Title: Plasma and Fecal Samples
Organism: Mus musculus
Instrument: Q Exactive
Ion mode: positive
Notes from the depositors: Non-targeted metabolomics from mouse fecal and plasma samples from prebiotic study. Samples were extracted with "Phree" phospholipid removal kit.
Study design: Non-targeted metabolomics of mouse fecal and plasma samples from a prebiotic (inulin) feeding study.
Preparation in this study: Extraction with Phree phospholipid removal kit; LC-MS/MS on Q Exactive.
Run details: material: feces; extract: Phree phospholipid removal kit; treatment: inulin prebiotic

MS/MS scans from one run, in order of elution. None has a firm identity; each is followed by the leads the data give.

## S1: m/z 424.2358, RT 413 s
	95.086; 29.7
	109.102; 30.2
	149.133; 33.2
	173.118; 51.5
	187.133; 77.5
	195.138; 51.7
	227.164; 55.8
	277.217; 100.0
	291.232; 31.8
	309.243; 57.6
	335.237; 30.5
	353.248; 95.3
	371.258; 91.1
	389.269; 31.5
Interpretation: Small ions: 173.118 C9H17O3+, 149.133 C11H17+, 109.102 C8H13+, 95.086 C7H11+. Ranked ion formulas (unconfirmed): C22H35ClN3O3+, score 0.09. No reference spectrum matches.

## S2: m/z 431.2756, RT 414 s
	102.092; 1.2
	209.115; 10.2 <C10H18NaO3+>
	315.229; 1.9 <C19H32NaO2+ (loss of C5H8O3)>
	331.225; 4.5 <C19H32NaO3+ (loss of C5H8O2)>
	333.240; 4.2 <C19H34NaO3+ (loss of C5H6O2)>
	336.240; 1.4
	349.235; 11.4 <C19H34NaO4+ (loss of C5H6O)>
	351.250; 4.4 <C19H36NaO4+ (loss of C5H4O)>
	354.251; 3.2
	367.246; 4.5 <C19H36NaO5+ (loss of C5H4)>
	372.262; 1.9
	413.195; 2.2
	413.306; 1.7
	431.277; 100.0 <C24H40NaO5+ (precursor)>
Interpretation: Ion formula probably C24H40NaO5+. A better scan would help confirm this. Estimated probability 0.70.

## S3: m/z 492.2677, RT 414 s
	86.097; 11.8 <C5H12N+>
	91.055; 5.8 <C7H7+>
	104.107; 13.1 <C5H14NO+>
	132.102; 5.4 <C6H14NO2+>
	158.118; 9.0 <C8H16NO2+>
	169.134; 7.7 <C9H17N2O+>
	174.091; 17.9 <C11H12NO+>
	243.149; 13.1 <C15H19N2O+>
	259.180; 6.6 <C16H23N2O+>
	287.175; 20.2 <C17H23N2O2+>
	289.155; 16.3 <C16H21N2O3+>
	315.170; 4.8 <C18H23N2O3+ (loss of C7H15NO4)>
	333.181; 100.0 <C18H25N2O4+ (loss of C7H13NO3)>
	492.265; 14.4
Interpretation: Ion formula probably C25H38N3O7+. Estimated probability 0.52.

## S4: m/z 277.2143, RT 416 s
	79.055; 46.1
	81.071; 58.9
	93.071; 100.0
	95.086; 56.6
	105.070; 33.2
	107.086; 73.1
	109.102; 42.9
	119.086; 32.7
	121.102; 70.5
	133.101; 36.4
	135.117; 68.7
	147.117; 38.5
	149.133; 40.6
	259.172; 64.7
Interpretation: Small ions: 147.117 C11H15+, 133.101 C10H13+, 109.102 C8H13+, 95.086 C7H11+, 81.071 C6H9+. Formula: undetermined. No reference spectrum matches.

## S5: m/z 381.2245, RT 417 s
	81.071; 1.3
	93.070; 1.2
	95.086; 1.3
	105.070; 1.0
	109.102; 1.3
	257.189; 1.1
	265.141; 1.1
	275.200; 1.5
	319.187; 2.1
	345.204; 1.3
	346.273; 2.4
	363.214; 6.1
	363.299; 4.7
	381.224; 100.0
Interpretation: Neutral losses: H2O to 363.214, 2 H2O to 345.204. Small ions: 109.102 C8H13+, 105.070 C8H9+, 95.086 C7H11+, 93.070 C7H9+, 81.071 C6H9+. Formula: undetermined. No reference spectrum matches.

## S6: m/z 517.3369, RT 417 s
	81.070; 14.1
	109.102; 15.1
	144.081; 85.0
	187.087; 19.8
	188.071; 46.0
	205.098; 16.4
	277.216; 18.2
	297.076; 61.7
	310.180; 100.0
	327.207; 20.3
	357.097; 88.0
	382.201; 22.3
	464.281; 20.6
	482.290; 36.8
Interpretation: Small ions: 144.081 C10H10N+, 109.102 C8H13+, 81.070 C6H9+. Formula: undetermined. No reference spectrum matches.

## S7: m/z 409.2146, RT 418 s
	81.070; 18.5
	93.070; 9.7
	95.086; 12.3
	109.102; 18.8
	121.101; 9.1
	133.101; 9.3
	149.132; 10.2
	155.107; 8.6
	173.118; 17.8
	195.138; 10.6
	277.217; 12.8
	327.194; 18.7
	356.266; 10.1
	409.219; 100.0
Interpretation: Small ions: 173.118 C9H17O3+, 155.107 C9H15O2+, 149.132 C11H17+, 133.101 C10H13+, 121.101 C9H13+, 109.102 C8H13+, 95.086 C7H11+, 93.070 C7H9+, 81.070 C6H9+. Formula: undetermined. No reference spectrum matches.

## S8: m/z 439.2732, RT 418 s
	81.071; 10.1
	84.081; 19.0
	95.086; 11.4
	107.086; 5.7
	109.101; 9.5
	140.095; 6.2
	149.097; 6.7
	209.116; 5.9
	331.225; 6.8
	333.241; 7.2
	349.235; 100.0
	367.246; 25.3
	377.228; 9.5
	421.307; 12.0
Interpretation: Small ions: 149.097 C10H13O+, 109.101 C8H13+, 107.086 C8H11+, 95.086 C7H11+, 84.081 C5H10N+, 81.071 C6H9+. Formula: undetermined. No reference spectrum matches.
